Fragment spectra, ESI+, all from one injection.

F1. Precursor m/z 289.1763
above 50% of base peak: 130.0507 [C5H8NO3+], 118.1233 [C6H16NO+], 184.1346, 84.0448 [C4H6NO+] | 15-50%: 83.0859 [C6H11+], 128.0714 [C6H10NO2+], 83.0607 [C4H7N2+] | 4-15%: 100.1126 [C6H14N+], 129.0666 [C5H9N2O2+], 271.1674, 229.1573, 112.0222, 183.1507, 111.0558 [C5H7N2O+], 70.0653 [C4H8N+], 86.0968 [C5H12N+] | below 4%: 181.1349, 253.1561, 114.0377, 225.1255, 86.0604, 225.1600, 248.2618
Interpretation: Tentative composition C13H25N2O5+. This spectrum alone may not be enough to confirm it. Elutes at 3.4 min.
Ranked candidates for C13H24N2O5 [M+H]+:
5-amino-2-(3-hydroxyoctanoylamino)-5-oxopentanoic acid, CCCCCC(O)CC(=O)NC(CCC(N)=O)C(=O)O (in silico): 10%
CCCCC(C)(O)CC(=O)NC(CCC(N)=O)C(=O)O: 3%
something else: 87%

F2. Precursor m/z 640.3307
above 50% of base peak: 215.1392 [C10H19N2O3+], 216.1428 | 15-50%: 428.2222, 427.2178 [C19H31N4O7+], 186.1240 [C8H16N3O2+] | 4-15%: 213.0871 [C9H13N2O4+], 185.0915 [C8H13N2O3+], 214.1184 [C9H16N3O3+], 331.1683 [C23H23O2+], 187.1270 | below 4%: 214.0919, 141.1024, 391.3036, 324.1892, 169.0989
Interpretation: Likely formula C28H45N7O10 ([M+H]+, ion C28H46N7O10+). Class: Peptidomimetics. Elutes at 3.4 min.
Ranked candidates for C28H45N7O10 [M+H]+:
CC(C)C(NC(=O)C1CCCN1C(=O)C(CC(=O)O)NC(=O)C1CCCN1C(=O)C(NC(=O)C(N)CC(N)=O)C(C)C)C(=O)O (in silico): 14%
something else: 86%

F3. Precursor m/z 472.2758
above 50% of base peak: 89.0594 [C4H9O2+], 87.0438 [C4H7O2+] | 15-50%: 133.0859 [C6H13O3+], 99.0437 [C5H7O2+], 272.1609 [C12H22N3O4+], 70.0649 [C4H8N+], 215.1394 [C10H19N2O3+], 69.0332 [C4H5O+], 111.0439 [C6H7O2+], 127.0862 [C6H11N2O+], 155.0702 [C8H11O3+], 83.0489 [C5H7O+] | 4-15%: 86.0961 [C5H12N+], 455.2488 [C21H35N4O7+ (NH3 lost)], 155.0815 [C7H11N2O2+], 125.0598 [C7H9O2+], 173.1285 [C8H17N2O2+], 84.0806 [C5H10N+], 243.1223 [C12H19O5+], 95.0488 [C6H7O+], 131.0704 [C6H11O3+], 72.0806 [C4H10N+], 177.1126, 175.0984 [C9H11N4+], 129.1021 [C6H13N2O+], 137.0600 [C8H9O2+], 261.1380, 129.0546 [C6H9O3+]
Interpretation: Tentative composition C21H38N5O7+. This scan alone may not settle the call. Elutes at 3.5 min.

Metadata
Source: Amycolatopsis japonicum
Acquired on: Orbitrap ID-X
Preparation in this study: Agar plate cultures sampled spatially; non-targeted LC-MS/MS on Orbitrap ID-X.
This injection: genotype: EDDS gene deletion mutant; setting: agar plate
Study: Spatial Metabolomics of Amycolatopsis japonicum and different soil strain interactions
